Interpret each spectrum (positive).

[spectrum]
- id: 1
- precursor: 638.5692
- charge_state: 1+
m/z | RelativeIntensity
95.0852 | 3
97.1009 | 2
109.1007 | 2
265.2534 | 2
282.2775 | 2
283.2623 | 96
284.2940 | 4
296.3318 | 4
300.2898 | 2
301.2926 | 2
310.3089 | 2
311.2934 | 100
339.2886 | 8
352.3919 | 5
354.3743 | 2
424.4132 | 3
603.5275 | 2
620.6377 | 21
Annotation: Tentative composition C39H76NO5+. RT = 62.2 min.
Peaks:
- 283.2623 = C18H35O2+
- 284.2940 = C18H38NO+
- 311.2934 = C20H39O2+
- 339.2886 = C21H39O3+
- 352.3919 = C24H50N+

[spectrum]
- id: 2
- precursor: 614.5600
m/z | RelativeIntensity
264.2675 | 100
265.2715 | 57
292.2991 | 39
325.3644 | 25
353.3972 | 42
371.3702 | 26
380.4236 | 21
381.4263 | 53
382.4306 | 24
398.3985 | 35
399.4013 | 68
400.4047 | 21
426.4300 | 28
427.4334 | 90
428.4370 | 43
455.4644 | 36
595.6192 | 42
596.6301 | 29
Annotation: Not annotated. RT = 62.1 min

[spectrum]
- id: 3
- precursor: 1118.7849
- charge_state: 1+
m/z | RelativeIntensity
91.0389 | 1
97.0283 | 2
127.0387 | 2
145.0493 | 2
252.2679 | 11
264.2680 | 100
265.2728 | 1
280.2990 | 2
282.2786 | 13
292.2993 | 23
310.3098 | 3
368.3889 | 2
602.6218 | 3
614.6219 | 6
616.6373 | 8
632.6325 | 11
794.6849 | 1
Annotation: Tentatively CCCCCCCCCCCCCC=CC(O)C(COC1OC(CO)C(OC2OC(CO)C(OC3OC(CO)C(O)C(O)C3O)C(O)C2O)C(O)C1O)NC(=O)CCCCCCCCCCCCCCCCCCCCCCC or a related isomer (C60H113NO18, [M+H-H2O]+). (p = 0.53). RT = 62.3 min.
Candidates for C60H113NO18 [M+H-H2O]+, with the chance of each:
- 0.25 CCCCCCCCCCCCCC=CC(O)C(COC1OC(CO)C(OC2OC(CO)C(OC3OC(CO)C(O)C(O)C3O)C(O)C2O)C(O)C1O)NC(=O)CCCCCCCCCCCCCCCCCCCCCCC
- 0.07 CCCCCCCCCCCCCC=CC(O)C(COC1OC(CO)C(O)C(OC2OC(CO)C(O)C(O)C2O)C1OC1OC(CO)C(O)C(O)C1O)NC(=O)CCCCCCCCCCCCCCCCCCCCCCC
- 0.06 CCCCCCCCCCCCCC=CC(O)C(COC1OC(COC2OC(CO)C(OC3OC(CO)C(O)C(O)C3O)C(O)C2O)C(O)C(O)C1O)NC(=O)CCCCCCCCCCCCCCCCCCCCCCC
- 0.06 iGb3Cer d18:1/24:0, CCCCCCCCCCCCCC=CC(O)C(COC1OC(CO)C(OC2OC(CO)C(O)C(OC3OC(CO)C(O)C(O)C3O)C2O)C(O)C1O)NC(=O)CCCCCCCCCCCCCCCCCCCCCCC
- 0.56 something else
Peaks:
- 252.2679 = C17H34N+
- 264.2680 = C18H34N+
- 282.2786 = C18H36NO+
- 292.2993 = C20H38N+
- 616.6373 = C42H82NO+
- 632.6325 = C42H82NO2+

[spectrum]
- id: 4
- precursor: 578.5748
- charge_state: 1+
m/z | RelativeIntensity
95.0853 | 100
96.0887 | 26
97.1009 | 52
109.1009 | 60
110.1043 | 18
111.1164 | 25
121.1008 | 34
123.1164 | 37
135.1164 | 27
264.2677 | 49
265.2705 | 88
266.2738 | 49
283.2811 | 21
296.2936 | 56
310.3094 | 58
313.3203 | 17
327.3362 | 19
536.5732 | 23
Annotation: Small ions: 135.1164 C10H15+, 123.1164 C9H15+, 121.1008 C9H13+, 111.1164 C8H15+, 109.1009 C8H13+, 97.1009 C7H13+, 95.0853 C7H11+. RT = 62.5 min

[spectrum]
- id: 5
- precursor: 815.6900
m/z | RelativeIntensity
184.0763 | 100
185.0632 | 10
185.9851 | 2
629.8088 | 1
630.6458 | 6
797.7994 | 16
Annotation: Tentative composition C47H96N2O6P+. A better scan would help confirm this. (p = 0.54). RT = 62.3 min.
Peaks:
- 184.0763 = C12H10NO+

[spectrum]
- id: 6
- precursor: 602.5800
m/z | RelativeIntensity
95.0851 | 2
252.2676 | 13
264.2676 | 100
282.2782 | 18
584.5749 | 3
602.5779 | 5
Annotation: A weak lead: Cer 40:2;O2, C40H77NO3, [M+H-H2O]+. (p = 0.68). RT = 62.4 min.
Peaks:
- 252.2676 = C17H34N+
- 264.2676 = C18H34N+
- 282.2782 = C18H36NO+

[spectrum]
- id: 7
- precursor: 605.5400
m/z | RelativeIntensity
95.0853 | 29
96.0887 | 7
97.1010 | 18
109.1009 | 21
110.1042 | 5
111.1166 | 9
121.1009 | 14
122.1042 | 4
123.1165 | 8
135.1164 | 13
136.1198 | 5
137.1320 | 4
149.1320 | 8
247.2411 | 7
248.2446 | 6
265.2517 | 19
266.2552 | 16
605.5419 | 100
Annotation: Small ions: 149.1320 C11H17+, 137.1320 C10H17+, 135.1164 C10H15+, 123.1165 C9H15+, 121.1009 C9H13+, 111.1166 C8H15+, 109.1009 C8H13+, 97.1010 C7H13+, 95.0853 C7H11+. Tentative formulas, best first: C39H74O2P+ (score 0.81, explains 71%). The first would be C39H73O2P as [M+H]+. RT = 62.4 min

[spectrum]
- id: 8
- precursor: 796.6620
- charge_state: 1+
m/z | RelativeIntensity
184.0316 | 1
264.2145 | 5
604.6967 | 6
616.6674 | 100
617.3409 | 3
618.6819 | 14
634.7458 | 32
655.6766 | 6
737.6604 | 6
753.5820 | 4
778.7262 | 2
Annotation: Ion formula C47H90NO8+; adduct and structure open. A better scan would help confirm this. RT = 62.6 min

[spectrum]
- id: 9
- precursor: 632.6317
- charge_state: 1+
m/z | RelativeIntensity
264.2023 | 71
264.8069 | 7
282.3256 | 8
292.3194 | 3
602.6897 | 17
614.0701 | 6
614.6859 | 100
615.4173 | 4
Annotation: Ion formula C42H82NO2+; adduct and structure open. A better scan would help confirm this. Some main peaks are unassigned, so the spectrum may be mixed. RT = 62.4 min

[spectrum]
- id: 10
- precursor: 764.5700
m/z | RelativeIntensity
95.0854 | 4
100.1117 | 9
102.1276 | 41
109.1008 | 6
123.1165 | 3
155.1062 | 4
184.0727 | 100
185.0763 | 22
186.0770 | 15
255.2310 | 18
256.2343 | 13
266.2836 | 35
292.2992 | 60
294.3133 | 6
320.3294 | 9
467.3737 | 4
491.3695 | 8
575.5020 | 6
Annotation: Small ions: 109.1008 C8H13+, 102.1276 C6H16N+, 100.1117 C6H14N+. RT = 62.3 min

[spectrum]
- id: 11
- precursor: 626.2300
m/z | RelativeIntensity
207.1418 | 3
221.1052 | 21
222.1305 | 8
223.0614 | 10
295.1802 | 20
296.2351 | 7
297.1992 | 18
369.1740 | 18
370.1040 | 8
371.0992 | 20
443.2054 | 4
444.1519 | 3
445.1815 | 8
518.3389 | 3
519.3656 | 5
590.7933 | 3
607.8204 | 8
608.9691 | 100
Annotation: Likely siloxane background ion. A better scan would help confirm this. (p = 0.93). RT = 62.3 min

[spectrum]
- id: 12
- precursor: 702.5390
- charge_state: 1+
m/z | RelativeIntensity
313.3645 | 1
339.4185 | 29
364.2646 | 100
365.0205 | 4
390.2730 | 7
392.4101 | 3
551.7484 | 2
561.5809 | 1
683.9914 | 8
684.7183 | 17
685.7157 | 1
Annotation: Tentative composition C39H77NO7P+. (p = 0.81). RT = 62.6 min.
Peaks:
- 364.2646 = C25H34NO+

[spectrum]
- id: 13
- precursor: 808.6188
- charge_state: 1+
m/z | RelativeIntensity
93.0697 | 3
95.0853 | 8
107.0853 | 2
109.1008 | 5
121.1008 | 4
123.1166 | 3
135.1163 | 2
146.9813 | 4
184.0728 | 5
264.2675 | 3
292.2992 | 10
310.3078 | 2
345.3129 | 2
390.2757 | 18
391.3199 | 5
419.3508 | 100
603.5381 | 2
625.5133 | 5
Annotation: Tentative composition C47H87NO7P+. (p = 0.83). RT = 62.5 min.
Peaks:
- 95.0853 = C7H11+
- 109.1008 = C8H13+
- 121.1008 = C9H13+
- 184.0728 = C5H15NO4P+
- 292.2992 = C20H38N+
- 391.3199 = C25H43O3+
- 419.3508 = C27H47O3+

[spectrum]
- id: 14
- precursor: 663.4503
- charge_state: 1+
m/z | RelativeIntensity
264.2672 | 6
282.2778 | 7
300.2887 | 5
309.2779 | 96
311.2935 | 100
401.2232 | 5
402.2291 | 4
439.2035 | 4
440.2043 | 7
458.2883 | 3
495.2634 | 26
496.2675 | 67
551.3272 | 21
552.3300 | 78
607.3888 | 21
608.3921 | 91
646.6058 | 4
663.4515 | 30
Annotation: Tentative composition C42H64O4P+. RT = 62.6 min

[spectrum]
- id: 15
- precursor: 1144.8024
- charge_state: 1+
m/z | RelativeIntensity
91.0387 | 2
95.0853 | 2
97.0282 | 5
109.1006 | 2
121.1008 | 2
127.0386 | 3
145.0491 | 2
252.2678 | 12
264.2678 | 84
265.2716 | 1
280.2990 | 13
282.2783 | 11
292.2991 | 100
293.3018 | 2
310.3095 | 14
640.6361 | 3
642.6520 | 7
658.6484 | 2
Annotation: Tentative composition C62H114NO17+. (p = 0.76). RT = 62.2 min.
Peaks:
- 97.0282 = C5H5O2+
- 252.2678 = C17H34N+
- 264.2678 = C18H34N+
- 280.2990 = C19H38N+
- 282.2783 = C18H36NO+
- 292.2991 = C20H38N+
- 310.3095 = C20H40NO+
- 642.6520 = C44H84NO+

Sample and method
Source: Homo sapiens
Mass spectrometer: LTQ Orbitrap Velos
Material: primary human airway epithelial cells
Treatment: mock infection
Method: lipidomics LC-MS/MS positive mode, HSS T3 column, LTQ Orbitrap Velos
Time: 48 h
Data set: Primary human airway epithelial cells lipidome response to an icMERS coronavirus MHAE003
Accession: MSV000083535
